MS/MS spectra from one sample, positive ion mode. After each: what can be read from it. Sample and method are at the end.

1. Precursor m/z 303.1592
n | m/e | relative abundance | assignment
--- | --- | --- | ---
1 | 81.0700 | 34 | C6H9+
2 | 83.0856 | 23 | C6H11+
3 | 95.0855 | 37 | C7H11+
4 | 107.0855 | 27 | C8H11+
5 | 109.1012 | 35 | C8H13+
6 | 133.1011 | 25 | C10H13+
7 | 149.0597 | 100 | C9H9O2+
8 | 168.1099 | 23 | 
9 | 212.1362 | 23 | 
10 | 217.1951 | 22 | 
11 | 226.1519 | 28 | 
12 | 254.1467 | 45 | 
13 | 268.1626 | 34 | 
14 | 303.1586 | 34 | C18H23O4+ precursor
Which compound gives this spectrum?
Best ion formula, uncertain: C18H23O4+. Eluted at 598 s.

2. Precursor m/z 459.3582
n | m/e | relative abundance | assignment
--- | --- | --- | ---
1 | 81.0700 | 38 | C6H9+
2 | 93.0699 | 27 | C7H9+
3 | 95.0855 | 42 | C7H11+
4 | 105.0699 | 27 | C8H9+
5 | 107.0855 | 37 | C8H11+
6 | 109.1012 | 41 | C8H13+
7 | 119.0855 | 37 | C9H11+
8 | 133.1010 | 55 | C10H13+
9 | 147.1168 | 29 | C11H15+
10 | 172.0968 | 43 | C8H14NO3+
11 | 189.1235 | 71 | C8H17N2O3+
12 | 257.1860 | 42 | C13H25N2O3+
13 | 318.2430 | 30 | C20H32NO2+
14 | 459.3580 | 100 | C28H47N2O3+ precursor
Identity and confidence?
Best ion formula, uncertain: C28H47N2O3+. This ion alone may not settle the call. Eluted at 574 s.

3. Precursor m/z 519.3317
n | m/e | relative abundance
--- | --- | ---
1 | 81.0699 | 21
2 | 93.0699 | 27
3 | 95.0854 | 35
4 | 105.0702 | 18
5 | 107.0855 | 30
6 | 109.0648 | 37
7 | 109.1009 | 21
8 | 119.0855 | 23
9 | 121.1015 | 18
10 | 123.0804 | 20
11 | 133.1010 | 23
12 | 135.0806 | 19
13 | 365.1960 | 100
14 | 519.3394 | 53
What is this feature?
Ranked ion formulas (unconfirmed): C30H47O7+ 0.86. Top candidate: [M+H]+ of C30H46O7. Assuming C30H47O7+: assigned ions: 365.1960 C20H29O6+, 135.0806 C9H11O+, 133.1010 C10H13+, 123.0804 C8H11O+, 121.1015 C9H13+, 119.0855 C9H11+, 109.1009 C8H13+, 109.0648 C7H9O+, 107.0855 C8H11+, 105.0702 C8H9+, 95.0854 C7H11+, 93.0699 C7H9+, 81.0699 C6H9+. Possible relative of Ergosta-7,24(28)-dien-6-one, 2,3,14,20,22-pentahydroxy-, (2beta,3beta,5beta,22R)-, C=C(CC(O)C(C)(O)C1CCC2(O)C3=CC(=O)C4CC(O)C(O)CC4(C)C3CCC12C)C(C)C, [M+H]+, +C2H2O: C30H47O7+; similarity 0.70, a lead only. Eluted at 642 s.

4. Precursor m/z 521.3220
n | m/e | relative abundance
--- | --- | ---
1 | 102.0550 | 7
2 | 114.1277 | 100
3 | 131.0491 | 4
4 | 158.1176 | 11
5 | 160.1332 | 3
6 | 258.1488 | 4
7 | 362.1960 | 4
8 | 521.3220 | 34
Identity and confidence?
Ranked ion formulas (unconfirmed): C28H45N2O7+ 0.66. Assuming C28H45N2O7+: assigned ions: 258.1488 C16H20NO2+, 158.1176 C8H16NO2+, 114.1277 C7H16N+, 102.0550 C4H8NO2+. Eluted at 539 s.

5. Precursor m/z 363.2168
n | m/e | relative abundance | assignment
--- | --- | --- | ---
1 | 81.0700 | 60 | C6H9+
2 | 95.0491 | 100 | C6H7O+
3 | 95.0855 | 67 | C7H11+
4 | 105.0699 | 53 | C8H9+
5 | 107.0854 | 72 | C8H11+
6 | 109.1012 | 52 | C8H13+
7 | 119.0855 | 59 | C9H11+
8 | 121.1011 | 61 | C9H13+
9 | 133.1010 | 53 | C10H13+
10 | 135.0804 | 56 | C9H11O+
11 | 151.0754 | 51 | C9H11O2+
12 | 155.1067 | 94 | C9H15O2+
13 | 331.1893 | 85 | 
14 | 363.2154 | 76 | C21H31O5+ precursor
Which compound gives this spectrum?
C21H31O5+; most likely C21H30O5 as [M+H]+. No structure assigned. Eluted at 601 s.

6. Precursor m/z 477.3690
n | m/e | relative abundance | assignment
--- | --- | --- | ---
1 | 81.0702 | 21 | C6H9+
2 | 95.0855 | 27 | C7H11+
3 | 107.0856 | 23 | C8H11+
4 | 109.0648 | 18 | C7H9O+
5 | 109.1012 | 24 | C8H13+
6 | 114.0914 | 33 | C6H12NO+
7 | 119.0856 | 22 | C9H11+
8 | 131.1179 | 30 | C6H15N2O+
9 | 133.1009 | 19 | C10H13+
10 | 224.1288 | 30 | C12H18NO3+
11 | 241.1548 | 100 | C12H21N2O3+
12 | 401.3521 | 29 | C26H45N2O+
13 | 409.3062 | 57 | C23H41N2O4+
14 | 477.3680 | 51 | C28H49N2O4+ precursor
What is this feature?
Best ion formula, uncertain: C28H49N2O4+. Eluted at 511 s.

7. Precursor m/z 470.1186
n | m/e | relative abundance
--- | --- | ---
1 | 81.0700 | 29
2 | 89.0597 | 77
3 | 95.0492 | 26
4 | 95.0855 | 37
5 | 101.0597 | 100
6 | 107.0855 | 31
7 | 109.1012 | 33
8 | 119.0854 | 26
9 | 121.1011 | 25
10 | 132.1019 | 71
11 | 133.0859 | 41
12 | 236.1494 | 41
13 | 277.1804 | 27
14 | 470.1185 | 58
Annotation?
Small ions: 133.0859 C6H13O3+, 132.1019 C6H14NO2+, 121.1011 C9H13+, 119.0854 C9H11+, 109.1012 C8H13+, 107.0855 C8H11+, 101.0597 C5H9O2+, 95.0855 C7H11+, 95.0492 C6H7O+, 89.0597 C4H9O2+, 81.0700 C6H9+. Possible markers: 133.0859 (polyethylene glycol unit), 89.0597 (polyethylene glycol unit). Eluted at 600 s.

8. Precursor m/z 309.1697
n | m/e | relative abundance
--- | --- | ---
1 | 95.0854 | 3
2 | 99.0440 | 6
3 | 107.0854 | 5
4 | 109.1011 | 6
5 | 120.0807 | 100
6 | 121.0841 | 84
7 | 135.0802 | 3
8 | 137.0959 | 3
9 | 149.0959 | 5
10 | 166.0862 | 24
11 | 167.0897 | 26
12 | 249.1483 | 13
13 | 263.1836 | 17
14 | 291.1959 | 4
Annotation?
Losses from the precursor: C2H4O2 to 249.1483. Small ions: 149.0959 C10H13O+, 120.0807 C8H10N+, 109.1011 C8H13+, 99.0440 C5H7O2+. Possible markers: 120.0807 (phenylalanine immonium). Eluted at 534 s.

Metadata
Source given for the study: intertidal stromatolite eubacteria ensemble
Mass spectrometer: Q Exactive
Run details: setting: marine water; material: pool water (dissolved organic matter); method: C18 reverse phase, positive ESI, Q Exactive; site: S9; extract: methanol (100%)
Dataset: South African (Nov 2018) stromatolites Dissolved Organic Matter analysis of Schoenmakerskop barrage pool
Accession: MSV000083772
